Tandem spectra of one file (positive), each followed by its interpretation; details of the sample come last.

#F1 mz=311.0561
[57.070,7] = C4H9+ / [69.070,6] = C5H9+ / [83.086,8] = C6H11+ / [97.101,6] = C7H13+ / [149.133,8] / [185.042,21] = C6H10NaO5+ / [186.051,10] / [294.053,100] = C12H15NaO5S+• / [295.056,22] / [311.056,78] = precursor
Result: Tentative composition C12H16NaO6S+. RT 5.2 min.
Chance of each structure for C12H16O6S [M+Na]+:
  OCC1OC(Sc2ccc(O)cc2)C(O)C(O)C1O (0.41)
  not listed (0.59)

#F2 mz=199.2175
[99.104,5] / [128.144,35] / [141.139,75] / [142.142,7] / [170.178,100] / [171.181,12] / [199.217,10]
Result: Ranked ion formulas (unconfirmed): C12H27N2+ (score 0.36, explains 79%). By mass alone: 141.139 C8H17N2+, 128.144 C8H18N+. RT 5.2 min.

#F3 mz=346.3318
[58.066,8] = C3H8N+ / [80.948,26] / [88.076,11] = C4H10NO+ / [90.977,15] / [95.086,9] = C7H11+ / [97.065,9] = C6H9O+ / [109.101,16] = C8H13+ / [122.081,13] = C4H12NO3+ / [298.311,31] = C19H40NO+ (CH4O2 lost) / [346.332,100] = precursor
Result: Tentative composition C20H44NO3+. RT 5.1 min.

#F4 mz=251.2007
[57.070,48] = C4H9+ / [71.086,16] = C5H11+ / [85.065,18] = C5H9O+ / [85.101,13] = C6H13+ / [95.086,15] = C7H11+ / [123.117,14] = C9H15+ / [149.024,100] / [151.112,15] = C10H15O+ / [233.154,17] / [251.200,16] = precursor
Result: Tentative composition C16H27O2+. RT 5.1 min.

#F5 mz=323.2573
[57.070,27] = C4H9+ / [62.982,100] / [69.070,21] = C5H9+ / [71.086,16] = C5H11+ / [81.070,17] = C6H9+ / [83.086,16] = C6H11+ / [85.065,37] = C5H9O+ / [95.086,27] = C7H11+ / [109.101,18] = C8H13+ / [323.256,44] = precursor
Result: Tentative composition C20H35O3+. Another ion of the same compound would help confirm this. RT 5.2 min.

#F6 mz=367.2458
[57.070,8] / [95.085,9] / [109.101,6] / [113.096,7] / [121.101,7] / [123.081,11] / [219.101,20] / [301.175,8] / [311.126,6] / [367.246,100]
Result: By mass alone: 123.081 C8H11O+, 121.101 C9H13+, 113.096 C7H13O+, 109.101 C8H13+, 95.085 C7H11+, 57.070 C4H9+. RT 5.2 min.

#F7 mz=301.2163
[57.070,18] = C4H9+ / [67.055,17] = C5H7+ / [81.070,25] = C6H9+ / [95.086,21] = C7H11+ / [109.101,26] = C8H13+ / [121.065,53] = C8H9O+ / [133.102,16] = C10H13+ / [149.096,81] = C10H13O+ / [259.169,100] = C17H23O2+ (C3H6 lost) / [260.173,19]
Result: Ion C20H29O2+, likely [M+H]+ of C20H28O2; structure open. RT 5.2 min.

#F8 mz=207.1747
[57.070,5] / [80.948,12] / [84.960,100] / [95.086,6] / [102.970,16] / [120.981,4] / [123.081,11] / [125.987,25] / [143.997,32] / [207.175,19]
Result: Ion formula C14H23O+; adduct and structure open. Some main peaks are unassigned, so the spectrum may be mixed. RT 5.2 min.

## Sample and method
MS platform: Q Exactive
Sample metadata: run type: blank
Project: Mono-Colonized GF Reporter Mice
